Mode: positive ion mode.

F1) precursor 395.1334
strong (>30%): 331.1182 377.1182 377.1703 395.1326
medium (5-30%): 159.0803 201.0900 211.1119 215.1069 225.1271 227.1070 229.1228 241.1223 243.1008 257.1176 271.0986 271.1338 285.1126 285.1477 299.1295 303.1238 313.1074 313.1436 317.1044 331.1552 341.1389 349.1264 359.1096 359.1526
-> Ion C19H23O9+, likely [M+H]+ of C19H22O9; structure open. Confidence 0.93. Retention time: 251 s.
Assigned peaks: m/z 395.1326 C19H23O9+ precursor; m/z 331.1182 C18H19O6+; m/z 313.1074 C18H17O5+; m/z 303.1238 C17H19O5+; m/z 285.1126 C17H17O4+; m/z 271.1338 C17H19O3+; m/z 257.1176 C16H17O3+; m/z 243.1008 C15H15O3+; m/z 241.1223 C16H17O2+; m/z 229.1228 C15H17O2+; m/z 227.1070 C15H15O2+; m/z 225.1271 C16H17O+; m/z 215.1069 C14H15O2+; m/z 211.1119 C15H15O+; m/z 159.0803 C11H11O+

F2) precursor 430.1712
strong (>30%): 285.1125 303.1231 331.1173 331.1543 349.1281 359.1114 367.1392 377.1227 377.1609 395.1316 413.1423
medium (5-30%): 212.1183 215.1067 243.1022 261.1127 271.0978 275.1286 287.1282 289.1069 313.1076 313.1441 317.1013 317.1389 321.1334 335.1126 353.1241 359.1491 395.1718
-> Ion C19H28NO10+, likely [M+NH4]+ of C19H24O10; structure open. Confidence 0.96. Retention time: 247 s.
Assigned peaks: m/z 377.1227 C19H21O8+; m/z 367.1392 C18H23O8+; m/z 353.1241 C17H21O8+; m/z 349.1281 C18H21O7+; m/z 335.1126 C17H19O7+; m/z 331.1173 C18H19O6+; m/z 321.1334 C17H21O6+; m/z 317.1389 C18H21O5+; m/z 317.1013 C17H17O6+; m/z 313.1076 C18H17O5+; m/z 303.1231 C17H19O5+; m/z 289.1069 C16H17O5+; m/z 287.1282 C17H19O4+; m/z 285.1125 C17H17O4+; m/z 275.1286 C16H19O4+; m/z 261.1127 C15H17O4+; m/z 215.1067 C14H15O2+

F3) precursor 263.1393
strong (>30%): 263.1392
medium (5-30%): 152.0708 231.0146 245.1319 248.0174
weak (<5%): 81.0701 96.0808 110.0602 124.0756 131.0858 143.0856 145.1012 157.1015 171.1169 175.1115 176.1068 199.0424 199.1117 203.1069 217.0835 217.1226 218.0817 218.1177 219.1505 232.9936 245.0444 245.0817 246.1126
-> Best ion formula, uncertain: C14H19N2O3+. This scan alone may not settle the call. Retention time: 249 s.

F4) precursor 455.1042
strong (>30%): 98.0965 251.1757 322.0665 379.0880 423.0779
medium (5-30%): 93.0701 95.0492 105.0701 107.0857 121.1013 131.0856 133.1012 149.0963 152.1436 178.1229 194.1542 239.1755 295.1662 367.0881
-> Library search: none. Tentative formulas, best first: C20H24ClN2O6S+ (score 0.25, explains 100%). Precursor loses CH4O to 423.0779. Low-mass fragments fit 152.1436 C10H18N+, 149.0963 C10H13O+, 133.1012 C10H13+, 131.0856 C10H11+, 121.1013 C9H13+, 107.0857 C8H11+, 105.0701 C8H9+, 98.0965 C6H12N+, 95.0492 C6H7O+, 93.0701 C7H9+. Retention time: 253 s.

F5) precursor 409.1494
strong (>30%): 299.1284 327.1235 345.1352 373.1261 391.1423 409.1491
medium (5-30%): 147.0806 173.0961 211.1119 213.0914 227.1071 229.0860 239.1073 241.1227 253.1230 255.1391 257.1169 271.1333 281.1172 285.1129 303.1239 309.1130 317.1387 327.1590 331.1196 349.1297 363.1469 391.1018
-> Ion formula C20H25O9+; adduct and structure open. Confidence 1.00. Retention time: 251 s.
Assigned peaks: m/z 409.1491 C20H25O9+ precursor; m/z 327.1235 C19H19O5+; m/z 317.1387 C18H21O5+; m/z 309.1130 C19H17O4+; m/z 299.1284 C18H19O4+; m/z 285.1129 C17H17O4+; m/z 281.1172 C18H17O3+; m/z 271.1333 C17H19O3+; m/z 257.1169 C16H17O3+; m/z 253.1230 C17H17O2+; m/z 241.1227 C16H17O2+; m/z 239.1073 C16H15O2+; m/z 229.0860 C14H13O3+; m/z 227.1071 C15H15O2+; m/z 213.0914 C14H13O2+; m/z 211.1119 C15H15O+; m/z 173.0961 C12H13O+; m/z 147.0806 C10H11O+

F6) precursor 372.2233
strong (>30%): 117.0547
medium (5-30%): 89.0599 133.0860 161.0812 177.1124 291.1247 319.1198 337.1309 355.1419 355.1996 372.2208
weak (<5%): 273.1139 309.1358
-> Tentatively COC(=O)COCCOCCOCCOCCOCCOCCO or a related isomer (C15H30O9, [M+NH4]+). Likely class: Carboxylic acids and derivatives. Confidence 0.52. Retention time: 247 s.
Possible structures for C15H30O9 [M+NH4]+ (probability): COC(=O)COCCOCCOCCOCCOCCOCCO (17%); O=C(O)CCOCCOCCOCCOCCOCCOCCO (4%); something else (79%)
Assigned peaks: m/z 372.2208 C15H34NO9+ precursor; m/z 177.1124 C8H17O4+; m/z 161.0812 C7H13O4+; m/z 133.0860 C6H13O3+; m/z 117.0547 C5H9O3+; m/z 89.0599 C4H9O2+

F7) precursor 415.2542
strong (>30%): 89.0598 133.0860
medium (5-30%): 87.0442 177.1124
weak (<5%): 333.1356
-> [M+H]+ of C18H38O10, probably Nonaethylene glycol, OCCOCCOCCOCCOCCOCCOCCOCCOCCO. This scan alone may not settle the call. Confidence 0.77. Retention time: 233 s.
Possible structures for C18H38O10 [M+H]+ (probability): Nonaethylene glycol, OCCOCCOCCOCCOCCOCCOCCOCCOCCO (77%); something else (23%)
Assigned peaks: m/z 177.1124 C8H17O4+ (*CCOCCOCCOCCO); m/z 133.0860 C6H13O3+ (*CCOCCOCCO); m/z 89.0598 C4H9O2+ (*CCOCCO); m/z 87.0442 C4H7O2+

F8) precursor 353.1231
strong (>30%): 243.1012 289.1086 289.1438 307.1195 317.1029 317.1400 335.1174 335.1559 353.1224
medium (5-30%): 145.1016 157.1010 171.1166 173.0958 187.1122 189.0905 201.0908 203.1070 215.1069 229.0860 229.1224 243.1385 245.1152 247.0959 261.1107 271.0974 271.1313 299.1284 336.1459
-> Best ion formula, uncertain: C17H21O8+. Confidence 0.60. Retention time: 237 s.
Assigned peaks: m/z 353.1224 C17H21O8+ precursor; m/z 317.1029 C17H17O6+; m/z 271.0974 C16H15O4+; m/z 247.0959 C14H15O4+; m/z 243.1012 C15H15O3+; m/z 229.1224 C15H17O2+; m/z 229.0860 C14H13O3+; m/z 215.1069 C14H15O2+; m/z 203.1070 C13H15O2+; m/z 201.0908 C13H13O2+; m/z 189.0905 C12H13O2+; m/z 187.1122 C13H15O+; m/z 173.0958 C12H13O+; m/z 171.1166 C13H15+; m/z 157.1010 C12H13+; m/z 145.1016 C11H13+

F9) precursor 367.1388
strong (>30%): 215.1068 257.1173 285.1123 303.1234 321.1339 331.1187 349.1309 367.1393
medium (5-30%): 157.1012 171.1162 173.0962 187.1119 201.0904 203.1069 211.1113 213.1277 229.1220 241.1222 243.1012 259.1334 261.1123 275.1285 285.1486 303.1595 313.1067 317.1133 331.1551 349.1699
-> Ion C18H23O8+, likely [M+H]+ of C18H22O8; structure open. Confidence 0.87. Retention time: 255 s.
Assigned peaks: m/z 367.1393 C18H23O8+ precursor; m/z 331.1187 C18H19O6+; m/z 321.1339 C17H21O6+; m/z 313.1067 C18H17O5+; m/z 303.1234 C17H19O5+; m/z 285.1123 C17H17O4+; m/z 275.1285 C16H19O4+; m/z 261.1123 C15H17O4+; m/z 259.1334 C16H19O3+; m/z 257.1173 C16H17O3+; m/z 243.1012 C15H15O3+; m/z 241.1222 C16H17O2+; m/z 229.1220 C15H17O2+; m/z 215.1068 C14H15O2+; m/z 213.1277 C15H17O+; m/z 211.1113 C15H15O+; m/z 203.1069 C13H15O2+; m/z 201.0904 C13H13O2+; m/z 187.1119 C13H15O+; m/z 173.0962 C12H13O+; m/z 171.1162 C13H15+; m/z 157.1012 C12H13+

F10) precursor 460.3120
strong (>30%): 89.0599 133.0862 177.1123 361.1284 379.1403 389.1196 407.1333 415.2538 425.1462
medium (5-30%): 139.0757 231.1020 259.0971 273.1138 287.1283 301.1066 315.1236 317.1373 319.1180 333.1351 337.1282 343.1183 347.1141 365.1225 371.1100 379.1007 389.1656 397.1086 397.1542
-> Best ion formula, uncertain: C20H46NO10+. This scan alone may not settle the call. Much of the strong signal is not assigned to this ion. Retention time: 233 s.

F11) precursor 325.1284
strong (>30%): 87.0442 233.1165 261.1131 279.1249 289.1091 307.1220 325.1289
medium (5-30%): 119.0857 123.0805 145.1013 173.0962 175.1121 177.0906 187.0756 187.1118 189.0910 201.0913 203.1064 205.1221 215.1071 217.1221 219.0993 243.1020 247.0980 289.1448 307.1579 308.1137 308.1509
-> Ion C16H21O7+, likely [M+H]+ of C16H20O7; structure open. Confidence 0.83. Retention time: 243 s.
Assigned peaks: m/z 325.1289 C16H21O7+ precursor; m/z 261.1131 C15H17O4+; m/z 243.1020 C15H15O3+; m/z 233.1165 C14H17O3+; m/z 217.1221 C14H17O2+; m/z 215.1071 C14H15O2+; m/z 205.1221 C13H17O2+; m/z 203.1064 C13H15O2+; m/z 201.0913 C13H13O2+; m/z 189.0910 C12H13O2+; m/z 187.1118 C13H15O+; m/z 187.0756 C12H11O2+; m/z 177.0906 C11H13O2+; m/z 175.1121 C12H15O+; m/z 173.0962 C12H13O+; m/z 145.1013 C11H13+; m/z 119.0857 C9H11+; m/z 87.0442 C4H7O2+

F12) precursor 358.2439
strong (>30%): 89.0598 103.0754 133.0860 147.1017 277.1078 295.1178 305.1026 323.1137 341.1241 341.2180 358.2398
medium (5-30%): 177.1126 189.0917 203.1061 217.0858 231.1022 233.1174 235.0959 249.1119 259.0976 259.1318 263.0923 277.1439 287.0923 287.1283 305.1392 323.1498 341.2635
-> Tentatively COCCOCCOCCOCCOCCOCCOCCO or a related isomer (C15H32O8, [M+NH4]+). Likely class: Organooxygen compounds. Confidence 0.51. Retention time: 240 s.
Possible structures for C15H32O8 [M+NH4]+ (probability): COCCOCCOCCOCCOCCOCCOCCO (40%); something else (60%)
Assigned peaks: m/z 358.2398 C15H36NO8+ precursor; m/z 341.2180 C15H33O8+; m/z 189.0917 C12H13O2+; m/z 177.1126 C8H17O4+; m/z 147.1017 C7H15O3+; m/z 133.0860 C6H13O3+; m/z 103.0754 C5H11O2+; m/z 89.0598 C4H9O2+

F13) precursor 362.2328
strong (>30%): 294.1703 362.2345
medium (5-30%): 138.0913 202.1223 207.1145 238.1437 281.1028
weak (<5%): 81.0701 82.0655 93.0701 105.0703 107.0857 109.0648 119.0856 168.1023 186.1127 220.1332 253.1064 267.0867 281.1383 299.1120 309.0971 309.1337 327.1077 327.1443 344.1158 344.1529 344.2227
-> Ion C21H32NO4+, likely [M+H]+ of C21H31NO4; structure open. Confidence 0.80. Retention time: 244 s.
Assigned peaks: m/z 362.2345 C21H32NO4+ precursor; m/z 344.2227 C21H30NO3+; m/z 294.1703 C16H24NO4+; m/z 238.1437 C13H20NO3+; m/z 220.1332 C13H18NO2+; m/z 202.1223 C13H16NO+; m/z 186.1127 C9H16NO3+; m/z 168.1023 C9H14NO2+; m/z 138.0913 C8H12NO+; m/z 119.0856 C9H11+; m/z 109.0648 C7H9O+; m/z 107.0857 C8H11+; m/z 105.0703 C8H9+; m/z 93.0701 C7H9+; m/z 82.0655 C5H8N+; m/z 81.0701 C6H9+

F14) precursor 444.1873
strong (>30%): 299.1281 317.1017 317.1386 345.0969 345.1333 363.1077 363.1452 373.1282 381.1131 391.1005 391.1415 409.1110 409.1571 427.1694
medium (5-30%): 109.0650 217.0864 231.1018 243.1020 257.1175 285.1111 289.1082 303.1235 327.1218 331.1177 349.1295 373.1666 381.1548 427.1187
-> Ion C20H30NO10+, likely [M+NH4]+ of C20H26O10; structure open. Confidence 0.97. Retention time: 235 s.
Assigned peaks: m/z 381.1548 C19H25O8+; m/z 373.1282 C20H21O7+; m/z 363.1077 C18H19O8+; m/z 345.1333 C19H21O6+; m/z 345.0969 C18H17O7+; m/z 331.1177 C18H19O6+; m/z 317.1386 C18H21O5+; m/z 317.1017 C17H17O6+; m/z 303.1235 C17H19O5+; m/z 299.1281 C18H19O4+; m/z 243.1020 C15H15O3+; m/z 231.1018 C14H15O3+; m/z 217.0864 C13H13O3+; m/z 109.0650 C7H9O+

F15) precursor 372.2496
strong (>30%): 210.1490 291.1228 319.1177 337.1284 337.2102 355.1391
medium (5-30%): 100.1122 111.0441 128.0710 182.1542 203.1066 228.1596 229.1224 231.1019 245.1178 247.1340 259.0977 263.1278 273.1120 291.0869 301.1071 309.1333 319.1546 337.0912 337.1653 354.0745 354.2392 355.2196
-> Ion formula C18H34N3O5+; adduct and structure open. This scan alone may not settle the call. Much of the strong signal is not assigned to this ion. Retention time: 239 s.

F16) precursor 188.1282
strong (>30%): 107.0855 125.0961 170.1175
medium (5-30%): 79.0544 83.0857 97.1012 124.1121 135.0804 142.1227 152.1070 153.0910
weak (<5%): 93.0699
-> Tentatively 9-amino-9-oxononanoic acid, NC(=O)CCCCCCCC(=O)O (C9H17NO3, [M+H]+). Likely class: Fatty Acyls. Confidence 0.53. Retention time: 244 s.
Possible structures for C9H17NO3 [M+H]+ (probability): 9-amino-9-oxononanoic acid, NC(=O)CCCCCCCC(=O)O (53%); 8-amino-7-oxononanoic acid, CC(N)C(=O)CCCCCC(=O)O (7%); 8-amino-2-methyl-8-oxooctanoic acid, CC(CCCCCC(N)=O)C(=O)O (5%); something else (35%)
Assigned peaks: m/z 170.1175 C9H16NO2+; m/z 153.0910 C9H13O2+; m/z 152.1070 C9H14NO+; m/z 142.1227 C8H16NO+; m/z 135.0804 C9H11O+; m/z 125.0961 C8H13O+; m/z 124.1121 C8H14N+; m/z 107.0855 C8H11+; m/z 97.1012 C7H13+; m/z 93.0699 C7H9+; m/z 83.0857 C6H11+; m/z 79.0544 C6H7+

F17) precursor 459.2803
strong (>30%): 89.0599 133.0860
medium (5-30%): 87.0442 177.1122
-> [M+H]+ of C20H42O11, probably decaethylene glycol, OCCOCCOCCOCCOCCOCCOCCOCCOCCOCCO. Likely class: Organooxygen compounds. Confidence 0.90. Retention time: 246 s.
Possible structures for C20H42O11 [M+H]+ (probability): decaethylene glycol, OCCOCCOCCOCCOCCOCCOCCOCCOCCOCCO (90%); something else (10%)
Assigned peaks: m/z 177.1122 C8H17O4+ (*CCOCCOCCOCCO); m/z 133.0860 C6H13O3+ (*CCOCCOCCO); m/z 89.0599 C4H9O2+ (*CCOCCO); m/z 87.0442 C4H7O2+

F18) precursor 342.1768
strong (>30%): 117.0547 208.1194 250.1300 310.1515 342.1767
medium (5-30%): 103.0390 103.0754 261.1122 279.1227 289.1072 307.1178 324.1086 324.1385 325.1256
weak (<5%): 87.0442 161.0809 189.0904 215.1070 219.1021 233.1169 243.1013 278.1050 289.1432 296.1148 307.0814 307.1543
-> Ion formula C13H28NO9+; adduct and structure open. This scan alone may not settle the call. Retention time: 235 s.

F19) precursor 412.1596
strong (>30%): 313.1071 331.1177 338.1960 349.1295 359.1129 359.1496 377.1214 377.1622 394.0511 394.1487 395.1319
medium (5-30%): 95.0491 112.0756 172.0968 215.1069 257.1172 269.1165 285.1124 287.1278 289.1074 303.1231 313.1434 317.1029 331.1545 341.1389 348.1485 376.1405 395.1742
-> Ion formula C19H26NO9+; adduct and structure open. Retention time: 236 s.

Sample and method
Source given for the study: environmental samples
MS platform: Q Exactive
Preparation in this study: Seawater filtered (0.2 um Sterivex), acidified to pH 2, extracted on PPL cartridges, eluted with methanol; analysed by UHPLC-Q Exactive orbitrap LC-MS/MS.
This injection: extract: PPL solid-phase extraction, methanol eluate; setting: dark incubation experiment; time: initial; material: seawater dissolved organic matter extract
Data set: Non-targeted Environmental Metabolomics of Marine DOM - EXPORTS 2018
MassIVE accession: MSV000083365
